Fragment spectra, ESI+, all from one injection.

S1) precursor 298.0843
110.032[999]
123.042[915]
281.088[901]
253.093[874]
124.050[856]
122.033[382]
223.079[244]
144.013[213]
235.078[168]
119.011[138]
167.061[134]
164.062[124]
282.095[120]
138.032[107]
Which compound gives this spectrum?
By mass alone: 167.061 C11H7N2+. Elutes at 67 s.

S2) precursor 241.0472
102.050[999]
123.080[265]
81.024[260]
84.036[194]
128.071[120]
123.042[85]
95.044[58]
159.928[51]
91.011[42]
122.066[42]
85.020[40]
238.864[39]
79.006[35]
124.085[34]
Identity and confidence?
Unassigned. Elutes at 102 s.

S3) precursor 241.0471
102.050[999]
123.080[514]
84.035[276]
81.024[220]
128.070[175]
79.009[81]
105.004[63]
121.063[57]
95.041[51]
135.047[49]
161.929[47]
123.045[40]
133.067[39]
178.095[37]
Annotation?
No annotation. Elutes at 107 s.

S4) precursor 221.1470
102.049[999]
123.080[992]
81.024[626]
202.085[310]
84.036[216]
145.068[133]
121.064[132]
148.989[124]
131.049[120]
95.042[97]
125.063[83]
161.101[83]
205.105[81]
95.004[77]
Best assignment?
No confident match or formula. Elutes at 123 s.

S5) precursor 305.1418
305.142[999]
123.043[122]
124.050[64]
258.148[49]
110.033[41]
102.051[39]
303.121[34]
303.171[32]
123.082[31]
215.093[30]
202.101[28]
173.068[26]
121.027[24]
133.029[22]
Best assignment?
Not annotated. Elutes at 127 s.

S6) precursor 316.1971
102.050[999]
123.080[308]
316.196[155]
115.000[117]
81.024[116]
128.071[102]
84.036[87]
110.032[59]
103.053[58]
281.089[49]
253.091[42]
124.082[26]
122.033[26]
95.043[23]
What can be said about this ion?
No annotation. Elutes at 130 s.

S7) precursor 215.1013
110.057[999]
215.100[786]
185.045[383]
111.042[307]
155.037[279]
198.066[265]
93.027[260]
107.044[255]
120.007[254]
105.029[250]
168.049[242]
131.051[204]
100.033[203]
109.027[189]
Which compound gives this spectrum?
Not annotated. Elutes at 139 s.

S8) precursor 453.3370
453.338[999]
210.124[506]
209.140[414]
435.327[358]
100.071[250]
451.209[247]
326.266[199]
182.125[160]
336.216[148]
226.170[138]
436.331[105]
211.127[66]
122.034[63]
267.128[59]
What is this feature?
Best ion formula, uncertain: C30H45O3+. A better scan would help confirm this. Elutes at 139 s.

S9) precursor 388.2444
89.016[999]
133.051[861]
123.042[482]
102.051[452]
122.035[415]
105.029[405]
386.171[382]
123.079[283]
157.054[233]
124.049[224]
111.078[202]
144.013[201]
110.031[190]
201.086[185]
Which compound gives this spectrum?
By mass alone: 133.051 C6H5N4+, 122.035 C5H4N3O+. Elutes at 141 s.

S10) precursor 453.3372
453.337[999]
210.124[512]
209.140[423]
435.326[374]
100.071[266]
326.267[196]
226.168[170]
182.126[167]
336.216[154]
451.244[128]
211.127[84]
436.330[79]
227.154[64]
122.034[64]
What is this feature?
Best ion formula, uncertain: C30H45O3+. A better scan would help confirm this. Elutes at 141 s.

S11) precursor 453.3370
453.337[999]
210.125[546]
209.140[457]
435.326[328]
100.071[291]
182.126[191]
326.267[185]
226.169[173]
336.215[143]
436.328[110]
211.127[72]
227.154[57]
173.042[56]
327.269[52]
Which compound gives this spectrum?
Best ion formula, uncertain: C30H45O3+. A better scan would help confirm this. Elutes at 144 s.

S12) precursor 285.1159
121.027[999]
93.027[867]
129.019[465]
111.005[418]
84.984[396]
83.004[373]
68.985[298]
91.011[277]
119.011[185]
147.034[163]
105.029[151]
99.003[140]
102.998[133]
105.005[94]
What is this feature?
By mass alone: 129.019 C5H5O4+. Elutes at 145 s.

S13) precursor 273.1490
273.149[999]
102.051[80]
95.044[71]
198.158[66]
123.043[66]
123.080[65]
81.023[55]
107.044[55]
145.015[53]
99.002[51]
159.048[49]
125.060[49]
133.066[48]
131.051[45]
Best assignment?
Best ion formula, uncertain: C17H21O3+. Elutes at 146 s.

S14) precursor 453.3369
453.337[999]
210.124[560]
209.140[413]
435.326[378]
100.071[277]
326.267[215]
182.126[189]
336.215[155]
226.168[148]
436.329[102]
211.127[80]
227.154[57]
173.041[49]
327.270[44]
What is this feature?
Best ion formula, uncertain: C30H45O3+. A better scan would help confirm this. Elutes at 146 s.

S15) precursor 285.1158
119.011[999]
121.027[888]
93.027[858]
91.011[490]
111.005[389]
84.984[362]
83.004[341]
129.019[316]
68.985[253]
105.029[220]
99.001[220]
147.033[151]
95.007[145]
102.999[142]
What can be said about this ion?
By mass alone: 129.019 C5H5O4+. Elutes at 147 s.

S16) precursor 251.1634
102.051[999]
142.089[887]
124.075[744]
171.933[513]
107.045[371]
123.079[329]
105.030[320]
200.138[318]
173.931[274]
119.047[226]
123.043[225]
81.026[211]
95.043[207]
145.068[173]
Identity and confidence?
No annotation. Elutes at 150 s.

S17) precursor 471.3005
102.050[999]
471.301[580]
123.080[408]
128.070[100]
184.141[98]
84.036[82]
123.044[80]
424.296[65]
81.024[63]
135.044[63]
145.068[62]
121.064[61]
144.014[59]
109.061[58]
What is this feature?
Unassigned. Elutes at 162 s.

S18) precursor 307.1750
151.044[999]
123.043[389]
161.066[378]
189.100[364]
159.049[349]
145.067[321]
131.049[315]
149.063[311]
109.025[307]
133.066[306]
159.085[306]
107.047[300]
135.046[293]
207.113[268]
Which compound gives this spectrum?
No confident match or formula. Elutes at 171 s.

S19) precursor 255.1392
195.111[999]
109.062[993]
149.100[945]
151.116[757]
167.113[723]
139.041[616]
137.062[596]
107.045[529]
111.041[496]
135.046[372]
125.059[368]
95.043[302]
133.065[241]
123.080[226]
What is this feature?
Not annotated. Elutes at 180 s.

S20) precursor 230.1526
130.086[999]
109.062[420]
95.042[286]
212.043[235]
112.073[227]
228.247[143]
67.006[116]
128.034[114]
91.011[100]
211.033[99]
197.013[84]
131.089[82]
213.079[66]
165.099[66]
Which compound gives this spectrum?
Unassigned. Elutes at 180 s.

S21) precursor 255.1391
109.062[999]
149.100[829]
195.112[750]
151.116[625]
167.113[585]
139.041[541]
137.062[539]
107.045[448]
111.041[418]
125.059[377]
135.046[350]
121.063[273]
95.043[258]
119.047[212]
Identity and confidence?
By mass alone: 125.059 C7H9O2+. Elutes at 183 s.

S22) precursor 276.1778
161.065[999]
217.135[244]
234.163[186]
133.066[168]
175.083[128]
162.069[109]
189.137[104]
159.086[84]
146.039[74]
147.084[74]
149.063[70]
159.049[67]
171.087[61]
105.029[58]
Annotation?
By mass alone: 171.087 C6H11N4O2+. Elutes at 196 s.

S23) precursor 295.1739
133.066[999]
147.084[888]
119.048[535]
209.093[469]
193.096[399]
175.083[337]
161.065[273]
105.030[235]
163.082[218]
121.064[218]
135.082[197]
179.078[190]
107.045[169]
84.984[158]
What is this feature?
No annotation. Elutes at 198 s.

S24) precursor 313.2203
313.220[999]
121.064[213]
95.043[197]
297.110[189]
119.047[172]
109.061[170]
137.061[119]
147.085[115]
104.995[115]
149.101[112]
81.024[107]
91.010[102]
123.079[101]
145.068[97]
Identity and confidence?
Unknown. Elutes at 205 s.

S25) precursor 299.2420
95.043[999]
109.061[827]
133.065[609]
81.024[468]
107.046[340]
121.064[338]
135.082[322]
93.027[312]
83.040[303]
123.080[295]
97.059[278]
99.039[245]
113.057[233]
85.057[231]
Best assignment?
No annotation. Elutes at 218 s.

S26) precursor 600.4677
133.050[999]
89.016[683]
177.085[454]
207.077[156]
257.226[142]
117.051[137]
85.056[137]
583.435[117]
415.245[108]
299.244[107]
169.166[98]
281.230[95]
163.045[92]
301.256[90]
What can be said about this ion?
Unassigned. Elutes at 222 s.

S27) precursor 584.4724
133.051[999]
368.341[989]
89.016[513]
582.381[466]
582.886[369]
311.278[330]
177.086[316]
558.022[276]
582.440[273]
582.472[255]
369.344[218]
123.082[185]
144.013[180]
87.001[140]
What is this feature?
By mass alone: 133.051 C6H5N4+. Elutes at 238 s.

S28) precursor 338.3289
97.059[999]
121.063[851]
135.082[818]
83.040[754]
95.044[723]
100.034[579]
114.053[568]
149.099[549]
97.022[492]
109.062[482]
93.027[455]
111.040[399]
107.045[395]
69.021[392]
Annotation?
Not annotated. Elutes at 267 s.

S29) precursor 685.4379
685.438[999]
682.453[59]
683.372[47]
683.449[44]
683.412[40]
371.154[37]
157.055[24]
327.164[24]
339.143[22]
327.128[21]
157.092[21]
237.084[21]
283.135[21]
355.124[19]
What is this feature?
Ion formula C42H63NaO4P+; adduct and structure open. Another ion of the same compound would help confirm this. Elutes at 309 s.

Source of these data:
Sample origin: Pseudo-nitzschia multistriata
MS platform: impact HD
Extract: methanol; C18 solid phase extraction
Material: culture supernatant (exometabolome)
Study: Pseudo-nitzschia multistriata
